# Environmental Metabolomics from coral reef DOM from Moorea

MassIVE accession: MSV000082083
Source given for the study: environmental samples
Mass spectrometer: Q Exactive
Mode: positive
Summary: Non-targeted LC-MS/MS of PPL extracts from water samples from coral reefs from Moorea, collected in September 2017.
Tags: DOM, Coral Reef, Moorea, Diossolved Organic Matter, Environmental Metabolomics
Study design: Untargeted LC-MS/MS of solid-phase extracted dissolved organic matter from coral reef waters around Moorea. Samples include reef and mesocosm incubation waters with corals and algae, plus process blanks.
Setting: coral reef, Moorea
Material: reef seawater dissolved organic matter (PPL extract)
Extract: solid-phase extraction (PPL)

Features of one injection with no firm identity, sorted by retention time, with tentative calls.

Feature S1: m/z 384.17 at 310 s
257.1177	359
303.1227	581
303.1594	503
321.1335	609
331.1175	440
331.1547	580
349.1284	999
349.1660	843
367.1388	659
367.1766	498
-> Likely metal adduct ion. (p = 0.78)

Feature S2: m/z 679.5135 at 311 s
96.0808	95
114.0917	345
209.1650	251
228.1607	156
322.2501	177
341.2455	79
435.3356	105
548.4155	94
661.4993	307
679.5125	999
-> Small ions: 114.0917 C6H12NO+, 96.0808 C6H10N+.

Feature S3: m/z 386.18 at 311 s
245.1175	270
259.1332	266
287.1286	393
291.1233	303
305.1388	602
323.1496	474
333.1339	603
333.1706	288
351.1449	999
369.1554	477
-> No confident match or formula.

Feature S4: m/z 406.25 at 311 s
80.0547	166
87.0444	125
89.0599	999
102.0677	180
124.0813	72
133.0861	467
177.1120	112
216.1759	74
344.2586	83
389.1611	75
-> Small ions: 133.0861 C6H13O3+, 89.0599 C4H9O2+, 87.0444 C4H7O2+.

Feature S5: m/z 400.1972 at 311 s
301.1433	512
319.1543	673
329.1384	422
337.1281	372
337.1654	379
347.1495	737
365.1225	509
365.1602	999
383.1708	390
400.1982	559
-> Unknown.

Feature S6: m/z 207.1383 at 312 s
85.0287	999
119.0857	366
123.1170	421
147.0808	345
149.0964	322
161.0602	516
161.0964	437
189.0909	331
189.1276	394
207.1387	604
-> Small ions: 149.0964 C10H13O+, 123.1170 C9H15+, 119.0857 C9H11+, 85.0287 C4H5O2+.

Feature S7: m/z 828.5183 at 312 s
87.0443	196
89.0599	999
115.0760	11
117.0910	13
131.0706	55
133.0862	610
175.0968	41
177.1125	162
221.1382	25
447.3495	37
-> Small ions: 133.0862 C6H13O3+, 131.0706 C6H11O3+, 89.0599 C4H9O2+, 87.0443 C4H7O2+.

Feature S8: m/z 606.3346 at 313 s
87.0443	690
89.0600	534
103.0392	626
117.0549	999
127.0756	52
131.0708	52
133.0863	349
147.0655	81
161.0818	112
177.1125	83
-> Small ions: 147.0655 C6H11O4+, 133.0863 C6H13O3+, 131.0708 C6H11O3+, 127.0756 C7H11O2+, 117.0549 C5H9O3+, 103.0392 C4H7O3+, 89.0600 C4H9O2+, 87.0443 C4H7O2+.

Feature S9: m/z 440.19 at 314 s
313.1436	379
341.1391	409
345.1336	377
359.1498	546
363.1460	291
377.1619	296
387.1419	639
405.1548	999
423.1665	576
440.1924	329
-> No confident match or formula.

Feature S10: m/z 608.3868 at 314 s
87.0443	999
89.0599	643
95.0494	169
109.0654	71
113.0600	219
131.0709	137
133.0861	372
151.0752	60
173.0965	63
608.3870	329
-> Small ions: 133.0861 C6H13O3+, 131.0709 C6H11O3+, 113.0600 C6H9O2+, 109.0654 C7H9O+, 95.0494 C6H7O+, 89.0599 C4H9O2+, 87.0443 C4H7O2+. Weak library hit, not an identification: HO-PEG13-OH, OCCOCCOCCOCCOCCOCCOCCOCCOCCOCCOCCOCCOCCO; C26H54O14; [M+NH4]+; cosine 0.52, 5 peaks.

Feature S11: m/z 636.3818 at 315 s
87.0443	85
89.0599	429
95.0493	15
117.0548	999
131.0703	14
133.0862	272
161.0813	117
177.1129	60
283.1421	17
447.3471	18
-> Small ions: 161.0813 C7H13O4+, 133.0862 C6H13O3+, 117.0548 C5H9O3+, 89.0599 C4H9O2+, 87.0443 C4H7O2+.

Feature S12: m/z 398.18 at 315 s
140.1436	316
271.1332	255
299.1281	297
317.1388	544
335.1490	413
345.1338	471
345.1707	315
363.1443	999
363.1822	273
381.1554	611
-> Small ions: 140.1436 C9H18N+.

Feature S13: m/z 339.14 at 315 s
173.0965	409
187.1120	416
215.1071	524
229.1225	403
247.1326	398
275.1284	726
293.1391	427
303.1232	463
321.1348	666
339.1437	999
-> Reads as calcium adduct ion (CaC17H28O2Cl+). (p = 0.60)

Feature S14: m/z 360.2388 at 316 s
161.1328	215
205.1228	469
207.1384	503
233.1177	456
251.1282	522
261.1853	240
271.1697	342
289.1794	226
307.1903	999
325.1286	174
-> Unassigned.

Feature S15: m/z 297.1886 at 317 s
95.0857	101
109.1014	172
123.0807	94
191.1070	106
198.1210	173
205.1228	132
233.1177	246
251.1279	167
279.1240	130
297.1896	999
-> Small ions: 123.0807 C8H11O+, 109.1014 C8H13+, 95.0857 C7H11+.

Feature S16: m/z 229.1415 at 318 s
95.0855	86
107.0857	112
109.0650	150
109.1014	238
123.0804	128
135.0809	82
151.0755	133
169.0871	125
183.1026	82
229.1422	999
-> Small ions: 123.0804 C8H11O+, 95.0855 C7H11+.

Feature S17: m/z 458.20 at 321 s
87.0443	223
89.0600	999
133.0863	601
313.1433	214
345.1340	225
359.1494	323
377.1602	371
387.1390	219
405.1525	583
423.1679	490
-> Small ions: 133.0863 C6H13O3+, 89.0600 C4H9O2+, 87.0443 C4H7O2+.

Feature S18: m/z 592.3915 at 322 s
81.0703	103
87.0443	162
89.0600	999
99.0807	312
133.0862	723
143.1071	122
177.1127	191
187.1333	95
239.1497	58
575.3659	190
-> Small ions: 143.1071 C8H15O2+, 133.0862 C6H13O3+, 99.0807 C6H11O+, 89.0600 C4H9O2+, 87.0443 C4H7O2+, 81.0703 C6H9+.

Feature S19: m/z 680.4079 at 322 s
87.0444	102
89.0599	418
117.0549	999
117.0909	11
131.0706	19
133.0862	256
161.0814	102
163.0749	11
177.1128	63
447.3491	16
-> Small ions: 161.0814 C7H13O4+, 133.0862 C6H13O3+, 117.0549 C5H9O3+, 89.0599 C4H9O2+, 87.0444 C4H7O2+.

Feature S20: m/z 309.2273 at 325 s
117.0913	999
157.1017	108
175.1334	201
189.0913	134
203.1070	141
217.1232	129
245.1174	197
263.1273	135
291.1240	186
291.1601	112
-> Small ions: 117.0913 C6H13O2+.

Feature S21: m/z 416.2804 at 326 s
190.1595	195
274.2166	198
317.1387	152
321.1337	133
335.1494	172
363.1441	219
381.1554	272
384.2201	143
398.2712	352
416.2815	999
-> Unknown.

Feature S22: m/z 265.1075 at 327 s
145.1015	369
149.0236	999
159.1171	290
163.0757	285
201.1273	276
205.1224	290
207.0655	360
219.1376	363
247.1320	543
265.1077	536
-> Small ions: 159.1171 C12H15+, 145.1015 C11H13+.

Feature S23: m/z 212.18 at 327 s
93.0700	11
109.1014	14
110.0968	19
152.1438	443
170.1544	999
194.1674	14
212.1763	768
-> Unassigned.

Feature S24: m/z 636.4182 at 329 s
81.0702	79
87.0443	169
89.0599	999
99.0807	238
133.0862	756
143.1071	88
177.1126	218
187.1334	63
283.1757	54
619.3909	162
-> Small ions: 143.1071 C8H15O2+, 133.0862 C6H13O3+, 99.0807 C6H11O+, 89.0599 C4H9O2+, 87.0443 C4H7O2+, 81.0702 C6H9+.

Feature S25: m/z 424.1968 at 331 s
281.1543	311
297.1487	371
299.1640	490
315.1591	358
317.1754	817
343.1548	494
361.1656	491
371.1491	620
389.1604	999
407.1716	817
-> Unknown.

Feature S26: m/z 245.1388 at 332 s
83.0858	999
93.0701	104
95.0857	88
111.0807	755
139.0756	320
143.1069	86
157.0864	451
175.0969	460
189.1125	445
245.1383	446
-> Small ions: 157.0864 C8H13O3+, 143.1069 C8H15O2+, 139.0756 C8H11O2+, 111.0807 C7H11O+, 95.0857 C7H11+, 93.0701 C7H9+, 83.0858 C6H11+.

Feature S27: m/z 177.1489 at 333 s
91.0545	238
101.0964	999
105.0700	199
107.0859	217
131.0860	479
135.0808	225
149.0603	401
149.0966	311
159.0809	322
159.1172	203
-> Small ions: 101.0964 C6H13O+.

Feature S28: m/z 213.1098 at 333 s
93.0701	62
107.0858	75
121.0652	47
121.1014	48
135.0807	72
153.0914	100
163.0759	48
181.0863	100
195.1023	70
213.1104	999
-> No confident match or formula.

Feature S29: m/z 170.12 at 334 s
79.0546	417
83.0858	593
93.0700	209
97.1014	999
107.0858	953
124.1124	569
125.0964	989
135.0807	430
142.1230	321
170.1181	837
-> Unknown.

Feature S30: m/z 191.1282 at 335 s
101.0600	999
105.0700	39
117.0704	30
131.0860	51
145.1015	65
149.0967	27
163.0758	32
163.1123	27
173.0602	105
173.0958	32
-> Small ions: 101.0600 C5H9O2+.
